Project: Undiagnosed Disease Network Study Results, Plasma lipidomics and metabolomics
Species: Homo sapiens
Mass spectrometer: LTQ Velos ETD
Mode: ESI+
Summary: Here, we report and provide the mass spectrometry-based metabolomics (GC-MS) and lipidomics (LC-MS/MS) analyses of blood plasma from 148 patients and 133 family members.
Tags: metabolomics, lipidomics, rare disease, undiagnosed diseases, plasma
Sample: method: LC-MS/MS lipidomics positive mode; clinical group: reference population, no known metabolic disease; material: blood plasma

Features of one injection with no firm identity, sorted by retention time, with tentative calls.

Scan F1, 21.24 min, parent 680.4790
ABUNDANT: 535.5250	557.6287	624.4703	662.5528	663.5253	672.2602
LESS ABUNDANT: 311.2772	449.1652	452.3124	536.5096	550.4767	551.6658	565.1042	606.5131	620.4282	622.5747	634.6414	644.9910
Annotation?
Ion formula probably C42H67NO4P+. This ion alone may not settle the call.

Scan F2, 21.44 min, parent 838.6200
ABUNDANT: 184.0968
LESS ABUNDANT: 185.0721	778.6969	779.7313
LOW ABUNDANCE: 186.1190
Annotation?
A weak lead: PC 40:5, C48H86NO8P, [M+H]+. What was isolated is the M+2 isotope of that ion.

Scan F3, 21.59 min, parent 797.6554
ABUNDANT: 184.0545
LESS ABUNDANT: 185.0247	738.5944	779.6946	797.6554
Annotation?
Ion formula probably C46H90N2O6P+. This scan alone may not settle the call. Much of the strong signal is not assigned to this ion.

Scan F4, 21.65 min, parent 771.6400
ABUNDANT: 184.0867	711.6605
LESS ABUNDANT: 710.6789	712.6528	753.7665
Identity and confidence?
Ion formula probably C44H88N2O6P+. This scan alone may not settle the call.

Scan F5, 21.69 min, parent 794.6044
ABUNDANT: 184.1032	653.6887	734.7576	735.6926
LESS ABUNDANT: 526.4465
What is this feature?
Ion formula probably C46H85NO7P+. Much of the strong signal is not assigned to this ion.

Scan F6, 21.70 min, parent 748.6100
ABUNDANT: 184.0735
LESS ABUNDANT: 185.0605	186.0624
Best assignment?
Ion formula probably C42H85NO7P+. What was isolated is the M+2 isotope of that ion.

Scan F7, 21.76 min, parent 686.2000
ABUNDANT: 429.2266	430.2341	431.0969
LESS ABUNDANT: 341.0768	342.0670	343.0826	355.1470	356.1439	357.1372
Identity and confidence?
Likely siloxane background ion. This scan alone may not settle the call.

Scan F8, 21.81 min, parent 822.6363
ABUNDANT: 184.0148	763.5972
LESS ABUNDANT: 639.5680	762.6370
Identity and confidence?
Likely formula C48H88NO7P ([M+H]+, ion C48H89NO7P+). This scan alone may not settle the call.
Annotated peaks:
184.0148: C7H7NO3P+
639.5680: C43H75O3+
763.5972: C46H84O6P+

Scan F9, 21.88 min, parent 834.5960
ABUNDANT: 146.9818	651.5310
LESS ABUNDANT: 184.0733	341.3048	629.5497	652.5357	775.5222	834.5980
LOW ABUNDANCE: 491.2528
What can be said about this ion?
Ion formula probably C46H86NNaO8P+. Class: Glycerophospholipids.
Annotated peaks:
146.9818: C2H5NaO4P+
341.3048: C21H41O3+
491.2528: C25H41NaO6P+
775.5222: C43H77NaO8P+
834.5980: C46H86NNaO8P+ precursor

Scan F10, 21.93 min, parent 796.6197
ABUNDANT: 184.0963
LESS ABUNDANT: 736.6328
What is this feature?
Likely formula C46H88NO8P ([M+H-H2O]+, ion C46H87NO7P+).
Annotated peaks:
184.0963: C9H14NO3+

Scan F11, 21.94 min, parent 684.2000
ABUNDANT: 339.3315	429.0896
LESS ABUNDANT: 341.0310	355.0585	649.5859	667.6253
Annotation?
Likely siloxane background ion. This scan alone may not settle the call.

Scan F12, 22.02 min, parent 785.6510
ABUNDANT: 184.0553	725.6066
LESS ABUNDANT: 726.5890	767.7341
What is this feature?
Composition C45H90N2O6P+; not identified further. This scan alone may not settle the call. Much of the strong signal is not assigned to this ion.

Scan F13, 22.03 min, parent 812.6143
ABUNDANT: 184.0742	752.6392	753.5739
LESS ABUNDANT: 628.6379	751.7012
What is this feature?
Composition C46H87NO8P+; not identified further.

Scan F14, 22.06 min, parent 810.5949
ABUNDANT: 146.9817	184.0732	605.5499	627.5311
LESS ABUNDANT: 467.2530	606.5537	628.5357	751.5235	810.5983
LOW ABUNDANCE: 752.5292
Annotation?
Ion formula probably C44H86NNaO8P+. This scan alone may not settle the call.
Annotated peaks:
146.9817: C2H5NaO4P+
467.2530: C23H41NaO6P+
751.5235: C41H77NaO8P+
810.5983: C44H86NNaO8P+ precursor

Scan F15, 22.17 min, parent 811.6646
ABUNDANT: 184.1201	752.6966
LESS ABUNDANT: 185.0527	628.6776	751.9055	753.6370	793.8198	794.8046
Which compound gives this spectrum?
A weak lead: SM 42:3;O2, C47H91N2O6P, [M+H]+. This scan alone may not settle the call.
Annotated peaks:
628.6776: C44H86N+

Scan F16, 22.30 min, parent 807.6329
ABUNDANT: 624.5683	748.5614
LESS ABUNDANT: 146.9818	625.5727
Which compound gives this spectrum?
A weak lead: SM 40:2;O2, C45H89N2O6P, [M+Na]+.
Annotated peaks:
146.9818: C2H5NaO4P+
748.5614: C42H80NNaO6P+

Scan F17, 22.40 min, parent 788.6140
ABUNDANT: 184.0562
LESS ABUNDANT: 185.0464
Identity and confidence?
Ion formula probably C44H87NO8P+. This scan alone may not settle the call.

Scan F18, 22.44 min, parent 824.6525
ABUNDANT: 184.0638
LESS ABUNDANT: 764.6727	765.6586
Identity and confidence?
Ion formula probably C48H91NO7P+. This scan alone may not settle the call.

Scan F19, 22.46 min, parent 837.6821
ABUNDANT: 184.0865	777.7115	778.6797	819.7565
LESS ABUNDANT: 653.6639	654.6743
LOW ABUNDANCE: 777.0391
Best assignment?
Likely formula C49H93N2O6P ([M+H]+, ion C49H94N2O6P+). This scan alone may not settle the call.
Annotated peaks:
654.6743: C42H88NO3+
778.6797: C48H93NO4P+

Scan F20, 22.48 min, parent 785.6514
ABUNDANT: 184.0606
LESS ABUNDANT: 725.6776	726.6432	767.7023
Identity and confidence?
Ion formula probably C45H90N2O6P+. This scan alone may not settle the call.

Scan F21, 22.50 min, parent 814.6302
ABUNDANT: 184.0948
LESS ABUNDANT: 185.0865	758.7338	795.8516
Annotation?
Ion formula probably C46H89NO8P+. This scan alone may not settle the call.

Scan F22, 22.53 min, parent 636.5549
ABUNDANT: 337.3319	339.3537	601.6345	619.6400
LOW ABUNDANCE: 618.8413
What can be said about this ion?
Likely inorganic or metal-containing ion. This scan alone may not settle the call.

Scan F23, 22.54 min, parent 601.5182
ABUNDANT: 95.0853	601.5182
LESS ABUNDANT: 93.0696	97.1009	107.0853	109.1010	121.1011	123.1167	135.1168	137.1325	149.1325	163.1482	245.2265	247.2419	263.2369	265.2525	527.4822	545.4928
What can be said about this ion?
Ion formula probably C39H69O4+.
Annotated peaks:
93.0696: C7H9+
95.0853: C7H11+
97.1009: C7H13+
107.0853: C8H11+
109.1010: C8H13+
121.1011: C9H13+
123.1167: C9H15+
135.1168: C10H15+
137.1325: C10H17+
149.1325: C11H17+
163.1482: C12H19+
245.2265: C18H29+
247.2419: C18H31+
263.2369: C18H31O+
265.2525: C18H33O+
527.4822: C36H63O2+
545.4928: C36H65O3+
601.5182: C39H69O4+ precursor

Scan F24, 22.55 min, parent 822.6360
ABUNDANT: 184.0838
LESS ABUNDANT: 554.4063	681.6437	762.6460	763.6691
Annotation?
Ion formula probably C48H89NO7P+. This scan alone may not settle the call. Much of the strong signal is not assigned to this ion.

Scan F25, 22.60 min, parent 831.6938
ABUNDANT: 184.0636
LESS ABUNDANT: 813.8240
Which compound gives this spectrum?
Ion formula probably C47H96N2O7P+. This scan alone may not settle the call.
